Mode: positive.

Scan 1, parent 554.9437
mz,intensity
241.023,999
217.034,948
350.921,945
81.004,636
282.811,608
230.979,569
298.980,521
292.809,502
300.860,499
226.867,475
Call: Reads as inorganic or metal-containing ion. (p = 0.65). RT = 474 s

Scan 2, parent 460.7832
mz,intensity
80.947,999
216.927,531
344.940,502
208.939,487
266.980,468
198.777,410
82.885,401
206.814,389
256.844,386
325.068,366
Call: Reads as inorganic or metal-containing ion. (p = 0.65). RT = 473 s

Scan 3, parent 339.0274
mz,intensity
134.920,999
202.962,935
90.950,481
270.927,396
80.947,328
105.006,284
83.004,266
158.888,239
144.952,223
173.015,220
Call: Reads as inorganic or metal-containing ion. (p = 0.65). RT = 474 s

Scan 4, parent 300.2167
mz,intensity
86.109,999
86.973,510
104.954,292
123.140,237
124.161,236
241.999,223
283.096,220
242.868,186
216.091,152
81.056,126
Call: Ion formula probably C16H30NO4+. Much of the strong signal is not assigned to this ion. RT = 473 s

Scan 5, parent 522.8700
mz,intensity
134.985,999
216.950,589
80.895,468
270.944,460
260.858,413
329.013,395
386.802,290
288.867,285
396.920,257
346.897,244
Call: Reads as inorganic or metal-containing ion. (p = 0.65). RT = 473 s

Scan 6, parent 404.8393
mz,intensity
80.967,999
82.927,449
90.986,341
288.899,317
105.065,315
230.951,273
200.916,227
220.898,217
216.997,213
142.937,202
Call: Reads as inorganic or metal-containing ion. (p = 0.65). RT = 474 s

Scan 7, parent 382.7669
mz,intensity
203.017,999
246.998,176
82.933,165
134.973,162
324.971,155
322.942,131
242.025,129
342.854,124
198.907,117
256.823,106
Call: Reads as inorganic or metal-containing ion. (p = 0.65). RT = 474 s

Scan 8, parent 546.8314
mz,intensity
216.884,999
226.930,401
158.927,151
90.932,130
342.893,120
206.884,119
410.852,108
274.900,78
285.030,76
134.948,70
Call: Reads as inorganic or metal-containing ion. (p = 0.65). RT = 473 s

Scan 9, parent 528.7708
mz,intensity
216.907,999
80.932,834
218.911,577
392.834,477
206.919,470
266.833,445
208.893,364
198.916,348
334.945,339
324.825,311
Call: Reads as inorganic or metal-containing ion. (p = 0.65). RT = 470 s

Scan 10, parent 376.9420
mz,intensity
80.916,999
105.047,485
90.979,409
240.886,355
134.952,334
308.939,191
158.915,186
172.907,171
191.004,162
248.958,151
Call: Ion formula probably C11H16Cl2O2PS3+. RT = 473 s

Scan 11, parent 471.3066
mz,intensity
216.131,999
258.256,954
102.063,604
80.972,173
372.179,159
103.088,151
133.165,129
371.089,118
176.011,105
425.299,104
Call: Losses from the precursor: CH2O2 to 425.299. No confident formula. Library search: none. RT = 473 s

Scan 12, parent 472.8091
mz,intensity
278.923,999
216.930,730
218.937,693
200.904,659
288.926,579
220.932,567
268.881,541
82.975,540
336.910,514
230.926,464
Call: Reads as inorganic or metal-containing ion. (p = 0.65). RT = 471 s

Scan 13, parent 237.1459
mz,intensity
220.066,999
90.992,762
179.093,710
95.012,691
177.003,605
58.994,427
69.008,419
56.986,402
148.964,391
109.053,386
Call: No confident formula. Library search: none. RT = 470 s

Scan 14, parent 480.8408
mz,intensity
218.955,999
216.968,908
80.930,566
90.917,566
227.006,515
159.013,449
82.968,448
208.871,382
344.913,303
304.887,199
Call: Reads as inorganic or metal-containing ion. (p = 0.65). RT = 473 s

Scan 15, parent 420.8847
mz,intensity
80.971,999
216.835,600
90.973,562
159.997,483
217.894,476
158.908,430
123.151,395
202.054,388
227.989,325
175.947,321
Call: Reads as inorganic or metal-containing ion. A better scan would help confirm this. (p = 0.78). RT = 472 s

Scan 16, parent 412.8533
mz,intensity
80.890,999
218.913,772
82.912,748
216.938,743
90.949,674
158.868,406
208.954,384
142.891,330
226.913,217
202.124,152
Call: Reads as inorganic or metal-containing ion. (p = 0.65). RT = 474 s

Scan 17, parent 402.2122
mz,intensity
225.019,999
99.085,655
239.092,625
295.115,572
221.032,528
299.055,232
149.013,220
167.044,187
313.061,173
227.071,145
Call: Reads as siloxane background ion. A better scan would help confirm this. (p = 0.93). RT = 473 s

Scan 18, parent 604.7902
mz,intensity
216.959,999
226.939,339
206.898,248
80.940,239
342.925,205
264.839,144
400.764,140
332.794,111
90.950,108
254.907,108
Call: Reads as inorganic or metal-containing ion. (p = 0.65). RT = 470 s

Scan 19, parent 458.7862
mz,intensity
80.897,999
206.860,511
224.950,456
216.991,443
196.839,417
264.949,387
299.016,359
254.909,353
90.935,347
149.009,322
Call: Reads as inorganic or metal-containing ion. (p = 0.65). RT = 473 s

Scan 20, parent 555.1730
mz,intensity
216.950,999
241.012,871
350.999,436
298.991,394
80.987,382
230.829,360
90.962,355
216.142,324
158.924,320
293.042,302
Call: Candidate ion formulas, none certain: C27H31N4O5S2+ (63% of fragment height). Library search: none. RT = 470 s

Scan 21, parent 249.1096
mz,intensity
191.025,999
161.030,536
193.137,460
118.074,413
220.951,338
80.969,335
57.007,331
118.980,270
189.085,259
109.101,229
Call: Ion formula probably C12H18NaO4+. RT = 470 s

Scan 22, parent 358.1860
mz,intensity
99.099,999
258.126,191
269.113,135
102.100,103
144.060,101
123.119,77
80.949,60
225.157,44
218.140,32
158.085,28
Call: Ion formula C17H28NO7+; adduct and structure open. A better scan would help confirm this. Much of the strong signal is not assigned to this ion. RT = 472 s

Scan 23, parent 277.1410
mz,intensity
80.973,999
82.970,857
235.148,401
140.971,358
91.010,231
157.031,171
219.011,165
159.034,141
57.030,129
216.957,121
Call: Ion formula probably C14H22NaO4+. This ion alone may not settle the call. Much of the strong signal is not assigned to this ion. RT = 471 s

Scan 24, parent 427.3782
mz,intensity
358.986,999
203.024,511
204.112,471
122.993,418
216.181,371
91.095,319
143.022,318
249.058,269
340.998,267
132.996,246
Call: Ion formula C26H51O4+; adduct and structure open. A better scan would help confirm this. Much of the strong signal is not assigned to this ion. RT = 474 s

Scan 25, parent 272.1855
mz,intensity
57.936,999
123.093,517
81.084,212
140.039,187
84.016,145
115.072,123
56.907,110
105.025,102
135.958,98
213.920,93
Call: Ion formula C14H26NO4+; adduct and structure open. A better scan would help confirm this. Much of the strong signal is not assigned to this ion. RT = 470 s

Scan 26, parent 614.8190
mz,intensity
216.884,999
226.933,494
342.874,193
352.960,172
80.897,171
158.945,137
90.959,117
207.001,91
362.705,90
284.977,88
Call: Reads as inorganic or metal-containing ion. (p = 0.65). RT = 473 s

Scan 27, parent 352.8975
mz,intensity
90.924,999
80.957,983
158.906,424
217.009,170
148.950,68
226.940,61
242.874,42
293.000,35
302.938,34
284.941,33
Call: Reads as inorganic or metal-containing ion. (p = 0.65). RT = 472 s

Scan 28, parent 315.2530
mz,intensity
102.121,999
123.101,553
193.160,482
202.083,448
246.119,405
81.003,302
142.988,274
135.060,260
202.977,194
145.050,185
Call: Ion formula probably C18H35O4+. A better scan would help confirm this. Much of the strong signal is not assigned to this ion. RT = 474 s

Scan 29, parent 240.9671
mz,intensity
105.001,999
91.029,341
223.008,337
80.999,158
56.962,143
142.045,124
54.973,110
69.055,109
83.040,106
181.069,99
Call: Probably not a sample metabolite as such: salt cluster ion, C4H3O4F3Na3+. A better scan would help confirm this. (p = 0.95). RT = 474 s

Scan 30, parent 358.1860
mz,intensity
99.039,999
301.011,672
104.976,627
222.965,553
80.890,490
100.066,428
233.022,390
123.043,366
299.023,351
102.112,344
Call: Ion formula C17H28NO7+; adduct and structure open. A better scan would help confirm this. Much of the strong signal is not assigned to this ion. RT = 475 s

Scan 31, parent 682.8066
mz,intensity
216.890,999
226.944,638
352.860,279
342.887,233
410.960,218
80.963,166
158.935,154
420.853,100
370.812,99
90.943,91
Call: Reads as inorganic or metal-containing ion. (p = 0.65). RT = 470 s

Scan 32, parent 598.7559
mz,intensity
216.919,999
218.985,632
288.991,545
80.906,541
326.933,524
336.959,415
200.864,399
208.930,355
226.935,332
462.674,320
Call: Reads as inorganic or metal-containing ion. (p = 0.65). RT = 471 s

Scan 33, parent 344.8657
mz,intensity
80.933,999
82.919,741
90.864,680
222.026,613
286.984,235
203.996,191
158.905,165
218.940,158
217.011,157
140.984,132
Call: Reads as inorganic or metal-containing ion. A better scan would help confirm this. (p = 0.78). RT = 473 s

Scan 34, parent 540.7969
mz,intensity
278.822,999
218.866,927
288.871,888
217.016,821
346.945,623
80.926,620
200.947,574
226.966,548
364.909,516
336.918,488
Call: Reads as inorganic or metal-containing ion. (p = 0.65). RT = 474 s

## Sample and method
Organism: Homo sapiens
Mass spectrometer: Orbitrap Eclipse
Study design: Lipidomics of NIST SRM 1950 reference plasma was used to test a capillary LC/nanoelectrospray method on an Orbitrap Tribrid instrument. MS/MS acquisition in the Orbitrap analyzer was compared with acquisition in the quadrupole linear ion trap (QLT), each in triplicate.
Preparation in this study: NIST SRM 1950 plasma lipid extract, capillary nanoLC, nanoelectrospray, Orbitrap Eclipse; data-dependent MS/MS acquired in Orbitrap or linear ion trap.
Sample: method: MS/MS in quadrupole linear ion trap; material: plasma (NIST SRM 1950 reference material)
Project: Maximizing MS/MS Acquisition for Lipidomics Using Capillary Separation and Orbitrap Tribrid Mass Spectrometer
